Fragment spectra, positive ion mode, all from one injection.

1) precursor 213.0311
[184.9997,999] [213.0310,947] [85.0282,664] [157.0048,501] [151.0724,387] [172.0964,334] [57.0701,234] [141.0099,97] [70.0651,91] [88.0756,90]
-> Neutral losses: C2H4 to 184.9997. By mass alone: 85.0282 C4H5O2+, 70.0651 C4H8N+. Candidate ion formulas, none certain: C9H10O4P+ (58% of fragment height); C10H10ClO3+ (58% of fragment height). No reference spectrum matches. tR 142 s.

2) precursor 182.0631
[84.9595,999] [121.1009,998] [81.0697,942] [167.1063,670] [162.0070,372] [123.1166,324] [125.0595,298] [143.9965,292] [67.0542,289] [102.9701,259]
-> By mass alone: 81.0697 C6H9+, 67.0542 C5H7+. No formula scored well. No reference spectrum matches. tR 113 s.

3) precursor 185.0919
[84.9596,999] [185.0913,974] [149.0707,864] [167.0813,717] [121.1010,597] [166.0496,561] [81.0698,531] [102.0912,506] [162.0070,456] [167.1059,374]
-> Neutral losses: H2O to 167.0813, 2 H2O to 149.0707. Assigned ions: 167.0813 C8H11N2O2+, 149.0707 C8H9N2O+. Best ion formula, uncertain: C8H13N2O3+. tR 22 s.

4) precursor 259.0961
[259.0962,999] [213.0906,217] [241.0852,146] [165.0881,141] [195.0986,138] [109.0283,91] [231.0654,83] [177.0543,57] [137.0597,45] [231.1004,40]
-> Neutral losses: H2O to 241.0852, CO to 231.1004, C2H4 to 231.0654, CH2O2 to 213.0906. Main product ions: 241.0852 C15H13O3+, 231.0654 C13H11O4+, 213.0906 C14H13O2+, 109.0283 C6H5O2+. C15H15O4+; most likely C15H14O4 as [M+H]+. No structure assigned. tR 68 s.

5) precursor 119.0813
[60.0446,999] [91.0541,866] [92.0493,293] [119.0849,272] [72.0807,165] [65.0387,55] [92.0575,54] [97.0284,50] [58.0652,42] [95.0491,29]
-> Main product ions: 60.0446 C2H6NO+, 58.0652 C3H8N+. Ion formula C4H11N2O2+; adduct and structure open. tR 68 s.

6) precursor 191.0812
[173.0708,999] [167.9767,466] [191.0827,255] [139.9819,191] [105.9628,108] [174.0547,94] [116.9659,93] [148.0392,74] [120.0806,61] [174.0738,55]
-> Neutral losses: H2O to 173.0708. Fragments: 174.0547 C10H8NO2+, 173.0708 C10H9N2O+, 148.0392 C8H6NO2+, 120.0806 C8H10N+. Best ion formula, uncertain: C10H11N2O2+. tR 137 s.

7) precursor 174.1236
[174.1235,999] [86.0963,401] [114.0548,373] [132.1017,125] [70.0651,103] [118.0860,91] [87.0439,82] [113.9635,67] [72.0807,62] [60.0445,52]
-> Main product ions: 132.1017 C6H14NO2+, 114.0548 C5H8NO2+, 86.0963 C5H12N+. C7H16N3O2+; most likely C7H15N3O2 as [M+H]+. No structure assigned. tR 22 s.
Candidates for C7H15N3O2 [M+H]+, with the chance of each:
  N-amidino-leucine, CC(C)CC(NC(=N)N)C(=O)O: 15%
  N-amidino-isoleucine, CCC(C)C(NC(=N)N)C(=O)O: 6%
  CN=C(NC)NCCCC(=O)O (in silico): 5%
  CC(C)C(C(=O)O)N(C)C(=N)N (in silico): 4%
  other: 70%

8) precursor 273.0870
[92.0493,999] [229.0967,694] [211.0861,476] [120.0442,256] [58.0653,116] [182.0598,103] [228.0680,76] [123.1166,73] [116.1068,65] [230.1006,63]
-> Neutral losses: CO2 to 229.0967. By mass alone: 123.1166 C9H15+, 92.0493 C6H6N+, 58.0653 C3H8N+. Candidate ion formulas, none certain: C14H13N2O4+ (68% of fragment height). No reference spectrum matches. tR 159 s.

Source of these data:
Organism: Alternaria
MS platform: Q Exactive
Study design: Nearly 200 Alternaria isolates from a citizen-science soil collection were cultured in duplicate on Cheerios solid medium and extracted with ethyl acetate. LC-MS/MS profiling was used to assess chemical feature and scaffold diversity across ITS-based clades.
Sample metadata: method: C18 reverse phase, positive ESI, Q Exactive; extract: ethyl acetate; time: 3 weeks; material: fungal culture extract
Title: Chemical and Genetic Fungal Diversity
Keywords: LCMS, ALTERNARIA
